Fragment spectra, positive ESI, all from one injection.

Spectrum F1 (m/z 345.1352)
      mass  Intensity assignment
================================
  201.0457        999 C13H10Cl+
  166.0768        186 C13H10+•
   88.0750        128 C4H10NO+
  285.2686        101
  284.2657         75
  165.0691         65   C13H9+
   97.0640         63   C6H9O+
  286.2714         53
  121.0639         45   C8H9O+
Result: Tentatively De(carboxymethoxy) cetirizine acetic acid, O=C(O)CN1CCN(C(c2ccccc2)c2ccc(Cl)cc2)CC1 (C19H21ClN2O2, [M+H]+). Likely class: Benzene and substituted derivatives. Eluted at 747 s.
Structure candidates for C19H21ClN2O2 [M+H]+, most likely first: 58% De(carboxymethoxy) cetirizine acetic acid, O=C(O)CN1CCN(C(c2ccccc2)c2ccc(Cl)cc2)CC1 | 42% not listed

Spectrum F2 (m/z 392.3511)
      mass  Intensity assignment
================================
  294.3145        999
  333.2776        953
  392.3485        701 C25H46NO2+ (precursor)
   81.0692        661    C6H9+
   67.0537        628    C5H7+
   95.0848        566   C7H11+
   93.0691        519    C7H9+
   55.0538        473    C4H7+
   69.0693        456    C5H9+
   79.0536        371    C6H7+
Result: Composition C25H46NO2+; not identified further. Eluted at 749 s.

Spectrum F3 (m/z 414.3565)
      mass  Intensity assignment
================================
   85.0277        999  C4H5O2+
   91.0566        438
  344.9754        398
   73.0462        312
  414.3555        282 C24H48NO4+ (precursor)
   76.0387        209 C2H6NO2+
  133.1003        166  C10H13+
   81.0692        140    C6H9+
   60.0803        138  C3H10N+
  201.1627        111  C15H21+
Result: Best ion formula, uncertain: C24H48NO4+. The call may need more than this one scan. Eluted at 749 s.

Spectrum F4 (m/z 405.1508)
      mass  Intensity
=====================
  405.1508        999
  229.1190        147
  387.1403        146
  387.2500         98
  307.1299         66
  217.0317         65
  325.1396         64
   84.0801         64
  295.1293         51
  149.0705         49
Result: Precursor loses C6H8O6 to 229.1190. Fragments with one fitting formula: 84.0801 C5H10N+. Often a marker: 84.0801 (lysine or pipecolate immonium); isomers are possible. Eluted at 752 s.

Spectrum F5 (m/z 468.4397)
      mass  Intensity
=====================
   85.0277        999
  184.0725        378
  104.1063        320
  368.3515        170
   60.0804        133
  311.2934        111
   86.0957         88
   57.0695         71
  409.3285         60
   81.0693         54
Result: Fragments with one fitting formula: 104.1063 C5H14NO+, 86.0957 C5H12N+, 85.0277 C4H5O2+, 81.0693 C6H9+, 60.0804 C3H10N+, 57.0695 C4H9+. Often a marker: 104.1063 (choline), 85.0277 (the acylcarnitine marker); isomers are possible. Eluted at 752 s.

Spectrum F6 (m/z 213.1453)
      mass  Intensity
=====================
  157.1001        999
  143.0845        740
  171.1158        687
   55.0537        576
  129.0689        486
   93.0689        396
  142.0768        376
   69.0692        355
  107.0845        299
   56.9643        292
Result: Unknown. Eluted at 754 s.

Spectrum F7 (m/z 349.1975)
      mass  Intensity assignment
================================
  349.1942        999 C18H30NaO5+ (precursor)
  153.0148        311 C5H6NaO4+
   84.9589        117
   95.0849        110   C7H11+
   57.0695         94    C4H9+
  107.0845         83   C8H11+
  321.1005         81
   81.0695         81    C6H9+
  161.1318         78  C12H17+
  121.1006         77   C9H13+
Result: Best ion formula, uncertain: C18H30NaO5+. Eluted at 754 s.

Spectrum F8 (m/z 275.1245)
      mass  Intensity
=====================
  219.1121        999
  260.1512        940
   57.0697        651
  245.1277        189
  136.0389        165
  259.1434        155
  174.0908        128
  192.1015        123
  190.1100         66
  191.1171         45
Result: Best ion formula, uncertain: C14H20NaO4+. This ion alone may not settle the call. Eluted at 754 s.

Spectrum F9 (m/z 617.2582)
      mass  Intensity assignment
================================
  313.1513        999
  202.0828        986
  299.1379        737
  315.1664        487 C15H25NO6+•
  325.1511        441
  297.1222        370 C17H17N2O3+
  599.2466        301 C33H35N4O7+ loss of H2O
  581.2366        265 C33H33N4O6+ loss of 2 H2O
  313.1154        258 C17H17N2O4+
  301.1142        244 C13H19NO7+•
Result: Likely formula C33H36N4O8 ([M+H]+, ion C33H37N4O8+). Likely class: Tetrapyrroles and derivatives. Eluted at 756 s.

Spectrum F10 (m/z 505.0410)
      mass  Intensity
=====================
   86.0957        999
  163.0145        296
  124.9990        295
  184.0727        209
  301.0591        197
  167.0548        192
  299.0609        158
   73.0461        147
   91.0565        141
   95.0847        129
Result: Fragments with one fitting formula: 167.0548 C6H7N4O2+, 95.0847 C7H11+, 86.0957 C5H12N+. Eluted at 756 s.

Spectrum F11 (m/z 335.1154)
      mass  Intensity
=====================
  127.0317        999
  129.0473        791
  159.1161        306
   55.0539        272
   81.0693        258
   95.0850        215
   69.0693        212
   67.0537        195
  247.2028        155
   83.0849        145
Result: Fragments with one fitting formula: 159.1161 C12H15+, 95.0850 C7H11+, 83.0849 C6H11+, 81.0693 C6H9+, 69.0693 C5H9+, 67.0537 C5H7+, 55.0539 C4H7+. Eluted at 757 s.

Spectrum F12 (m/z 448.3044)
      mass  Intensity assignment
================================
  337.2514        999
  412.2831        973
  309.2565        673
  319.2409        526
   76.0387        429 C2H6NO2+
  213.1628        391  C16H21+
  209.1318        346  C16H17+
  355.2621        321
  227.1418        294 C16H19O+
  199.1471        292  C15H19+
Result: Tentatively glycocholic acid, CC(CCC(=O)NCC(=O)O)C1CCC2C3C(O)CC4CC(O)CCC4(C)C3CC(O)C12C (C26H43NO6, [M+H-H2O]+). Likely class: Steroids and steroid derivatives. Eluted at 758 s.
Structure candidates for C26H43NO6 [M+H-H2O]+, most likely first: 60% glycocholic acid, CC(CCC(=O)NCC(=O)O)C1CCC2C3C(O)CC4CC(O)CCC4(C)C3CC(O)C12C | 5% CC(CCC(=O)NCC(=O)O)C1CCC2C3(O)CCC4CC(O)CCC4(C)C3CC(O)C12C | 35% not listed

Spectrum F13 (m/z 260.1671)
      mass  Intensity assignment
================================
  156.1740        999 C10H22N+
   55.0538        576    C4H7+
   81.0693        558    C6H9+
   87.0257        520   C4H7S+
   58.9946        508   C2H3S+
   69.0693        500    C5H9+
   83.0849        463   C6H11+
   95.0849        463   C7H11+
  214.1619        437
  243.1408        427
Result: Tentatively 2-nonyl-1,3-thiazolidine-4-carboxylic acid, CCCCCCCCCC1NC(C(=O)O)CS1 (C13H25NO2S, [M+H]+). Likely class: Carboxylic acids and derivatives. Eluted at 759 s.
Structure candidates for C13H25NO2S [M+H]+, most likely first: 57% 2-nonyl-1,3-thiazolidine-4-carboxylic acid, CCCCCCCCCC1NC(C(=O)O)CS1 | 43% not listed

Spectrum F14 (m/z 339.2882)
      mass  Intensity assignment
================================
  281.1052        999
   69.0693        971    C5H9+
   83.0849        660   C6H11+
   55.0539        659    C4H7+
  339.2877        619 C21H39O3+ (precursor)
   95.0848        564   C7H11+
   81.0693        502    C6H9+
   57.0331        500   C3H5O+
   57.0695        436    C4H9+
  227.0946        433
Result: Composition C21H39O3+; not identified further. Likely class: Glycerolipids. Possibly formed in the source. Eluted at 760 s.

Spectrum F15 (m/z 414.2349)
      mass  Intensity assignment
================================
  414.2356        999 C21H33N3NaO4+ (precursor)
  351.2160        505
   91.0566        469
  344.9751        466
   86.0957        448  C5H12N+
   76.0387        327 C2H6NO2+
   73.0462        326
  396.2247        237
  339.2670        225
  201.1628        220  C15H21+
Result: Best ion formula, uncertain: C21H33N3NaO4+. This ion alone may not settle the call. Eluted at 763 s.

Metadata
Organism: Homo sapiens
MS platform: Orbitrap Fusion Lumos
Preparation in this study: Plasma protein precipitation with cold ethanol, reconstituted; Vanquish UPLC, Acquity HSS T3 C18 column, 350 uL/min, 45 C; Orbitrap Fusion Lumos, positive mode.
Run details: method: C18 HSS T3, positive mode; extract: cold ethanol protein precipitation; material: plasma (NIST RM 8231 suite); group: suite 2 material C
Dataset: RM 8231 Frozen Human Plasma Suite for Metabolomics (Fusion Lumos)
